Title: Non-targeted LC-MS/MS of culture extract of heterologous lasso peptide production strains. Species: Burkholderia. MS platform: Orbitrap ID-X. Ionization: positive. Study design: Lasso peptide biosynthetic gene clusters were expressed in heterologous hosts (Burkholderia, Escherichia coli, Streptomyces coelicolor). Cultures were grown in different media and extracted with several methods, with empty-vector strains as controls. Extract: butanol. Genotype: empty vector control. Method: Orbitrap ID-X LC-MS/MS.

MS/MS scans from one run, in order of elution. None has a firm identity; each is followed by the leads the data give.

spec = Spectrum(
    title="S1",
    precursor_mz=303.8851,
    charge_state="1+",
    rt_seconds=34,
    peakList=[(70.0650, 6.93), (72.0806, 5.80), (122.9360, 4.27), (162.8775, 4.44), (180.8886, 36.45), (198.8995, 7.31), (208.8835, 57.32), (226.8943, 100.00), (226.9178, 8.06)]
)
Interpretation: Likely inorganic or metal-containing ion. Confidence 0.80.

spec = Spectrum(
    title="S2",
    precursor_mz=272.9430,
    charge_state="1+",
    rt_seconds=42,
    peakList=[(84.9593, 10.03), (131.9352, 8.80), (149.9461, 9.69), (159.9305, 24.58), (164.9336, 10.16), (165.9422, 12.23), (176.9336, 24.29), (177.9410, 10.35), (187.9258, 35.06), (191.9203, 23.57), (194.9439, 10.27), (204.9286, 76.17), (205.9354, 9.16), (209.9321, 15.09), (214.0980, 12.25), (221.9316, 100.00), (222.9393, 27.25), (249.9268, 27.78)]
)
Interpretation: Likely inorganic or metal-containing ion. Confidence 0.80.

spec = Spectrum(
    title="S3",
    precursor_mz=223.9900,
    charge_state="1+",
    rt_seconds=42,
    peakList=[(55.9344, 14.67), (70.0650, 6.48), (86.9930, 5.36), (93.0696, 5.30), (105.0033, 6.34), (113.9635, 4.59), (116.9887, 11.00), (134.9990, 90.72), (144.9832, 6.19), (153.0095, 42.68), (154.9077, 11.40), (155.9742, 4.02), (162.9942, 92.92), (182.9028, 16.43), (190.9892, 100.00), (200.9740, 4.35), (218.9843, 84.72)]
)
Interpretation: Unknown.

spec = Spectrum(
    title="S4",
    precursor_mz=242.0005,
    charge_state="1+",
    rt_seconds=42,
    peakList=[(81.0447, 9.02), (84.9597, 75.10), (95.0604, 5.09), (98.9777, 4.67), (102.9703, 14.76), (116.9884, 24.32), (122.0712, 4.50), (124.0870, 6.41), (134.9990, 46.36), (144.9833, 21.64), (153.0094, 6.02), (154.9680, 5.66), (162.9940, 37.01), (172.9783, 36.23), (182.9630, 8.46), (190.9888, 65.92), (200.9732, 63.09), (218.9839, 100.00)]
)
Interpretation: Best ion formula, uncertain: C13H5ClNO2+. This ion alone may not settle the call.

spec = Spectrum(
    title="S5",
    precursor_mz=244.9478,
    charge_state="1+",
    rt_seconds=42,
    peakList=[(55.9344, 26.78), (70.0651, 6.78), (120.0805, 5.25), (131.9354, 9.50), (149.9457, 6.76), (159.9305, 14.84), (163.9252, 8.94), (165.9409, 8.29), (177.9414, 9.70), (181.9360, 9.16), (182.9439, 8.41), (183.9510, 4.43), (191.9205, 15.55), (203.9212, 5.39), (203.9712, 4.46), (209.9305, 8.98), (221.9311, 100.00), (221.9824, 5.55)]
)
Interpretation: Likely inorganic or metal-containing ion. Confidence 0.80.

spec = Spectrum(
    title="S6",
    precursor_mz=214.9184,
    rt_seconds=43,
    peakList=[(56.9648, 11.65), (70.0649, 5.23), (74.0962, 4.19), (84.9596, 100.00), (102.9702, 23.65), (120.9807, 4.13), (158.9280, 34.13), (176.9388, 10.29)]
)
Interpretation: Likely inorganic or metal-containing ion. Confidence 0.80.

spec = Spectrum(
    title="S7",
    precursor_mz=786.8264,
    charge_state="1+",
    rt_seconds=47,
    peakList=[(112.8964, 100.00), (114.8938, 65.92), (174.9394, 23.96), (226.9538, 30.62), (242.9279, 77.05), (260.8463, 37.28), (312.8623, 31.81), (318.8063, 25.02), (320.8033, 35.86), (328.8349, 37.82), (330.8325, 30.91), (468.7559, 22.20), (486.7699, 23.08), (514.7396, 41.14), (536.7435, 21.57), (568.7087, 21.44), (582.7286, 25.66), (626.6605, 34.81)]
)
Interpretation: Likely salt cluster ion: C11H7O18F6Na9K+. This scan alone may not settle the call. Confidence 0.89.

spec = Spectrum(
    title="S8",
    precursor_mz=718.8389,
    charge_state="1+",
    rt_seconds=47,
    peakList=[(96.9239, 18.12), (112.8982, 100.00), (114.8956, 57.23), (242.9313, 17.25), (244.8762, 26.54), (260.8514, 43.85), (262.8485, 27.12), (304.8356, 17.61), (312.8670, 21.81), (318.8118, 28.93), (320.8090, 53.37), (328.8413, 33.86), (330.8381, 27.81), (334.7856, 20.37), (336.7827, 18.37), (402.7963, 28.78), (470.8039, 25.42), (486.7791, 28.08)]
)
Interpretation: Likely salt cluster ion: C10H10O20Na10K+. This scan alone may not settle the call. Confidence 0.81.

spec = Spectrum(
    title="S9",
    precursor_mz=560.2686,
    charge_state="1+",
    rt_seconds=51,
    peakList=[(131.0822, 5.10, "C5H11N2O2+"), (159.0767, 6.46, "C6H11N2O3+"), (167.1182, 25.56, "C9H15N2O+"), (184.1449, 100.00, "C9H18N3O+"), (271.1772, 7.12, "C12H23N4O3+"), (272.0881, 5.63), (560.2708, 14.95, "C22H38N7O10+ (precursor)")]
)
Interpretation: Best ion formula, uncertain: C22H38N7O10+. Confidence 0.79.

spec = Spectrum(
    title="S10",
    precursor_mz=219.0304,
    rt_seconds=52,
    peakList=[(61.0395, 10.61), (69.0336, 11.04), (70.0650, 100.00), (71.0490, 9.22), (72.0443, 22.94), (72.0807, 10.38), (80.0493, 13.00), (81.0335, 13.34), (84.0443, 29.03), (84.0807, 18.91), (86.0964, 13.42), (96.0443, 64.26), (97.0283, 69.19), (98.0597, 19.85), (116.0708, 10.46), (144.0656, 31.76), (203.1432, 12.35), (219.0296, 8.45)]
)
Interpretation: Fragments with one fitting formula: 144.0656 C6H10NO3+, 97.0283 C5H5O2+, 81.0335 C5H5O+, 80.0493 C5H6N+, 71.0490 C4H7O+, 69.0336 C4H5O+.

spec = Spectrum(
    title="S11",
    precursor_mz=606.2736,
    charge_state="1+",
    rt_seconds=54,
    peakList=[(86.0596, 52.49, "C4H8NO+"), (89.1069, 90.77, "C4H13N2+"), (113.0704, 27.61, "C5H9N2O+"), (117.1017, 27.20, "C5H13N2O+"), (184.1440, 42.92, "C9H18N3O+"), (199.0710, 31.81, "C8H11N2O4+"), (209.0553, 23.08, "C9H9N2O4+"), (218.1127, 22.79, "C8H16N3O4+"), (227.0658, 45.46, "C9H11N2O5+"), (247.1760, 66.65, "C10H23N4O3+"), (296.0873, 49.34, "C12H14N3O6+"), (313.1145, 21.73, "C12H17N4O6+"), (331.1251, 21.91, "C12H19N4O7+"), (334.2081, 79.59, "C13H28N5O5+"), (472.1665, 38.06, "C18H26N5O10+ loss of C5H14N2O2"), (560.2670, 100.00, "C22H38N7O10+ loss of CH2O2"), (588.2618, 76.27, "C23H38N7O11+ loss of H2O"), (606.2719, 86.28, "C23H40N7O12+ (precursor)")]
)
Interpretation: Likely formula C23H39N7O12 ([M+H]+, ion C23H40N7O12+). Confidence 0.82.
Structure candidates for C23H39N7O12 [M+H]+, most likely first: NCCCCNC(=O)C(CCCN(O)C=O)NC(=O)C(CO)NC(=O)C(NC(=O)C(CCC=O)NC=O)C(O)C(=O)O (in silico): 0.14; something else: 0.86

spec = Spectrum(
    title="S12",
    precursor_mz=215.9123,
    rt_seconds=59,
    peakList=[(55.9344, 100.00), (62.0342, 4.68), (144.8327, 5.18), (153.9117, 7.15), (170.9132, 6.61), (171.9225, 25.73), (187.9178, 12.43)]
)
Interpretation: Likely inorganic or metal-containing ion. Confidence 0.80.

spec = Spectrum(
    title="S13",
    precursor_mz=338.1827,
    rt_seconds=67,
    peakList=[(60.0559, 26.12), (70.0655, 100.00, "C4H8N+"), (72.0811, 14.56, "C4H10N+"), (85.0760, 5.92, "C4H9N2+"), (86.0603, 8.51, "C4H8NO+"), (110.0601, 4.87, "C6H8NO+"), (112.0875, 19.20, "C5H10N3+"), (113.0712, 7.97, "C5H9N2O+"), (116.0721, 8.23), (123.1262, 4.78), (136.0768, 10.49), (140.0831, 9.84), (158.0928, 8.69, "C6H12N3O2+ loss of C9H12N2O2"), (175.1205, 35.86), (271.8358, 6.16), (292.8470, 6.11), (338.1845, 13.09, "C15H24N5O4+ (precursor)")]
)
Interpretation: Tentatively Arginyltyrosine, N=C(N)NCCCC(N)C(=O)NC(Cc1ccc(O)cc1)C(=O)O or a related isomer (C15H23N5O4, [M+H]+). Likely class: Carboxylic acids and derivatives. Confidence 0.51.
Structure candidates for C15H23N5O4 [M+H]+, most likely first: Arginyltyrosine, N=C(N)NCCCC(N)C(=O)NC(Cc1ccc(O)cc1)C(=O)O: 0.25; Kyotorphin, N=C(N)NCCCC(NC(=O)C(N)Cc1ccc(O)cc1)C(=O)O: 0.10; something else: 0.65

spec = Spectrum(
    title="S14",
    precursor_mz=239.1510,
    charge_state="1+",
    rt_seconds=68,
    peakList=[(55.9344, 25.15), (58.0650, 4.24, "C3H8N+ loss of C8H11N3O2"), (81.0447, 52.98, "C4H5N2+ loss of C7H14N2O2"), (90.0913, 16.46, "C4H12NO+ loss of C7H7N3O"), (91.0542, 6.70, "C7H7+ loss of C4H12N4O2"), (110.0714, 11.77, "C5H8N3+ loss of C6H11NO2"), (116.9661, 6.11), (122.0714, 40.11, "C6H8N3+ loss of C5H11NO2"), (124.0870, 100.00, "C6H10N3+ loss of C5H9NO2"), (153.9114, 4.75), (171.9225, 13.53), (185.9024, 4.75), (187.9175, 4.11), (211.1561, 23.08, "C10H19N4O+ loss of CO"), (215.9117, 4.85), (239.1512, 16.09, "C11H19N4O2+ (precursor)")]
)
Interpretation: Likely formula C11H18N4O2 ([M+H]+, ion C11H19N4O2+). Confidence 0.76.
Structure candidates for C11H18N4O2 [M+H]+, most likely first: Cc1ncc(CN(C=O)C(C)CCO)c(N)n1 (in silico): 0.07; CCC(CO)N(C=O)Cc1cnc(C)nc1N (in silico): 0.05; something else: 0.88

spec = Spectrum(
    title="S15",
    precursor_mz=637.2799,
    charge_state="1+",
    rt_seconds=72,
    peakList=[(86.0599, 83.54, "C4H8NO+"), (89.1072, 72.36, "C4H13N2+"), (104.0341, 12.04, "C3H6NO3+"), (113.0709, 41.02, "C5H9N2O+"), (114.0549, 9.68, "C5H8NO2+"), (131.0816, 15.92, "C5H11N2O2+"), (173.0561, 10.57), (200.1033, 8.87, "C8H14N3O3+"), (200.1393, 7.43, "C9H18N3O2+"), (218.1135, 6.67, "C8H16N3O4+"), (229.1665, 10.17, "C10H21N4O2+"), (247.1770, 37.43, "C10H23N4O3+"), (334.2092, 31.81, "C13H28N5O5+"), (345.1047, 18.88), (355.0891, 11.39, "C13H15N4O8+"), (363.1158, 9.02), (373.1005, 9.78, "C15H19NO10+•"), (637.2796, 100.00, "C23H41N8O13+ (precursor)")]
)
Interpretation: Tentatively Malleobactin A, NCCCCNC(=O)C(CCCN(O)C=O)NC(=O)C(CO)NC(=O)C(NC(=O)C(CCC[N+](=O)[O-])NC=O)C(O)C(=O)O or a related isomer (C23H40N8O13, [M+H]+). Confidence 0.52.
Structure candidates for C23H40N8O13 [M+H]+, most likely first: Malleobactin A, NCCCCNC(=O)C(CCCN(O)C=O)NC(=O)C(CO)NC(=O)C(NC(=O)C(CCC[N+](=O)[O-])NC=O)C(O)C(=O)O: 0.37; something else: 0.63

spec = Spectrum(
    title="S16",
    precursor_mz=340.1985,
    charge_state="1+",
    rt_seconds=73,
    peakList=[(86.0964, 6.79, "C5H12N+"), (110.0713, 100.00, "C5H8N3+"), (178.1343, 12.72, "C10H16N3+ loss of C5H10N2O4"), (223.1562, 19.09), (251.1514, 12.56)]
)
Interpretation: Tentatively CC(C)CC(NC(=O)C(N)Cc1cnc[nH]1)C(=O)NC(C)C(=O)O or a related isomer (C15H25N5O4, [M+H]+). Likely class: Polypeptides. Confidence 0.51.
Structure candidates for C15H25N5O4 [M+H]+, most likely first: CC(C)CC(NC(=O)C(N)Cc1cnc[nH]1)C(=O)NC(C)C(=O)O: 0.09; CCC(C)C(NC(=O)C(N)Cc1cnc[nH]1)C(=O)NC(C)C(=O)O: 0.05; something else: 0.86

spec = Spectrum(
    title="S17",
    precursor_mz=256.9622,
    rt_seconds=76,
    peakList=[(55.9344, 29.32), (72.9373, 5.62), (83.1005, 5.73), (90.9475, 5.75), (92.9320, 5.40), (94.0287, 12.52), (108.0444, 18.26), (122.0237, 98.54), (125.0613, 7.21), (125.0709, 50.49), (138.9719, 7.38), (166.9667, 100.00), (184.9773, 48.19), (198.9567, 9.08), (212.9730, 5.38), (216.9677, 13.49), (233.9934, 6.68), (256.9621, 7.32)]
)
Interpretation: Unassigned.

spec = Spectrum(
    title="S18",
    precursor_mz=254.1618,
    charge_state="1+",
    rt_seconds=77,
    peakList=[(70.0652, 16.13, "C4H8N+ loss of C7H12N4O2"), (98.0601, 12.28, "C5H8NO+ loss of C6H12N4O"), (125.0710, 16.97, "C6H9N2O+ loss of C5H11N3O"), (167.1181, 21.18, "C9H15N2O+ loss of C2H5N3O"), (194.1290, 10.35, "C10H16N3O+ loss of CH4N2O"), (195.1130, 100.00, "C10H15N2O2+ loss of CH5N3"), (254.1614, 17.92, "C11H20N5O2+ (precursor)")]
)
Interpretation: Tentatively Verpacamide A, NC(N)=NCCCC1NC(=O)C2CCCN2C1=O or a related isomer (C11H19N5O2, [M+H]+). Likely class: Carboxylic acids and derivatives. Confidence 0.60.
Structure candidates for C11H19N5O2 [M+H]+, most likely first: Verpacamide A, NC(N)=NCCCC1NC(=O)C2CCCN2C1=O: 0.60; something else: 0.40

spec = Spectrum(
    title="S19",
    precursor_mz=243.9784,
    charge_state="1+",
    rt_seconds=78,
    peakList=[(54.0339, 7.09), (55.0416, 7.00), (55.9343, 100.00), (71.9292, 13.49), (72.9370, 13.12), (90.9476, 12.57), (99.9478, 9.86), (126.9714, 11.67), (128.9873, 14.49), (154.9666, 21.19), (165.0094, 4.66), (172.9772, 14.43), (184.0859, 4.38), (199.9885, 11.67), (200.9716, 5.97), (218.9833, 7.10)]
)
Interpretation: Likely inorganic or metal-containing ion. Confidence 0.80.

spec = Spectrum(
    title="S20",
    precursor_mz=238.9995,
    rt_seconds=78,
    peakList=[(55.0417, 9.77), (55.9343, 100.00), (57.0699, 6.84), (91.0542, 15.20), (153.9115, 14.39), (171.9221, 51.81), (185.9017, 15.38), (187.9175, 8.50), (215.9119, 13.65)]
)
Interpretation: Likely inorganic or metal-containing ion. Confidence 0.65.

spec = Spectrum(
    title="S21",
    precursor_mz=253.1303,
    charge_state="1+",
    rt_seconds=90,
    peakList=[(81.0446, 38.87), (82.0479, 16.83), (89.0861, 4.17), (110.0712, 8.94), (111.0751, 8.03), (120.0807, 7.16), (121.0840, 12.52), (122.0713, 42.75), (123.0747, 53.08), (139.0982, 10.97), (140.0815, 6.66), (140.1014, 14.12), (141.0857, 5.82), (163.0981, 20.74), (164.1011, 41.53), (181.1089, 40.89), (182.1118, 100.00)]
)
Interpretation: The ion is C11H17N4O3+. This scan alone may not settle the call. Some main peaks are unassigned, so the spectrum may be mixed.

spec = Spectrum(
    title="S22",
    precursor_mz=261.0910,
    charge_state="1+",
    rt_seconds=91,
    peakList=[(74.0059, 12.26, "C2H4NS+ loss of C8H13NO4"), (79.0542, 9.72, "C6H7+ loss of C4H10N2O4S"), (85.0396, 18.65, "C3H5N2O+ loss of C7H12O3S"), (92.0164, 11.51, "C2H6NOS+ loss of C8H11NO3"), (93.0699, 11.05, "C7H9+ loss of C3H8N2O4S"), (95.0855, 30.81, "C7H11+ loss of C3H6N2O4S"), (97.0396, 71.48, "C4H5N2O+ loss of C6H12O3S"), (122.0964, 8.54, "C8H12N+ loss of C2H5NO4S"), (123.0263, 13.10, "C7H7S+ loss of C3H10N2O4"), (135.0804, 24.56, "C9H11O+ loss of CH6N2O3S"), (137.0420, 14.56, "C8H9S+ loss of C2H8N2O4"), (150.0914, 15.34, "C9H12NO+ loss of CH5NO3S"), (153.1022, 87.99, "C8H13N2O+ loss of C2H4O3S"), (163.0867, 13.46, "C9H11N2O+ loss of CH6O3S"), (182.0636, 8.71, "C9H12NOS+ loss of CH5NO3"), (200.0741, 12.32, "C9H14NO2S+ loss of CH3NO2"), (215.0850, 34.52, "C9H15N2O2S+ loss of CH2O2"), (243.0799, 100.00, "C10H15N2O3S+ loss of H2O")]
)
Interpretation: Tentatively Biotin sulfoxide, O=C(O)CCCCC1C2NC(=O)NC2C[S+]1[O-] or a related isomer (C10H16N2O4S, [M+H]+). Confidence 0.51.
Structure candidates for C10H16N2O4S [M+H]+, most likely first: Biotin sulfoxide, O=C(O)CCCCC1C2NC(=O)NC2C[S+]1[O-]: 0.42; O=C(O)CCCCC1SC(O)C2NC(=O)NC12: 0.04; O=C(O)CCCCC1SCC2NC(=O)NC21O: 0.04; something else: 0.50

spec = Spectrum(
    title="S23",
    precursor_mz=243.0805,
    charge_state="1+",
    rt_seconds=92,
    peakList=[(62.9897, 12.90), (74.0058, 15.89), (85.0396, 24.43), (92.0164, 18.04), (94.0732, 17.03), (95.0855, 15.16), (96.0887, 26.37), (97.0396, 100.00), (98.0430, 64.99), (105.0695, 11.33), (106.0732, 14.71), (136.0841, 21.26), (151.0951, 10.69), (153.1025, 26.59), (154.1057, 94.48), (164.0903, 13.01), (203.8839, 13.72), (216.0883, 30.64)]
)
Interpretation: Fragments with one fitting formula: 153.1025 C8H13N2O+, 105.0695 C8H9+, 97.0396 C4H5N2O+, 95.0855 C7H11+, 85.0396 C3H5N2O+.

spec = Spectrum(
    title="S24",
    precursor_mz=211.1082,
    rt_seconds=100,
    peakList=[(68.0493, 7.87, "C4H6N+ loss of C6H9NO3"), (70.0650, 100.00, "C4H8N+ loss of C6H7NO3"), (86.0599, 20.20, "C4H8NO+ loss of C6H7NO2"), (91.0542, 8.17, "C7H7+ loss of C3H8N2O3"), (98.0599, 13.66, "C5H8NO+ loss of C5H7NO2"), (114.0550, 23.21, "C5H8NO2+ loss of C5H7NO"), (187.9172, 9.22), (205.9281, 9.93), (211.1082, 17.22, "C10H15N2O3+ (precursor)")]
)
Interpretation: Tentatively Cyclic-Pro-hyp, O=C1C2CC(O)CN2C(=O)C2CCCN12 or a related isomer (C10H14N2O3, [M+H]+). Likely class: Carboxylic acids and derivatives. Confidence 0.53.
Structure candidates for C10H14N2O3 [M+H]+, most likely first: Cyclic-Pro-hyp, O=C1C2CC(O)CN2C(=O)C2CCCN12: 0.53; C=CCC1C(=O)N2CCCC2C(=O)N1O: 0.06; something else: 0.41

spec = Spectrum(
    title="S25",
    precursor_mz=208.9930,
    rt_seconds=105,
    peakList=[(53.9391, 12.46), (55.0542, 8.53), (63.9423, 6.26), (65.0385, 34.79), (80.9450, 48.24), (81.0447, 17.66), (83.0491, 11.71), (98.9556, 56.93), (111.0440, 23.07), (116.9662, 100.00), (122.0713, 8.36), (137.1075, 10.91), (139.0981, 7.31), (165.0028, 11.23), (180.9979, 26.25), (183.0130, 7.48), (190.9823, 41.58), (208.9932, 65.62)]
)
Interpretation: Neutral losses: H2O to 190.9823, CO to 180.9979, CO2 to 165.0028.
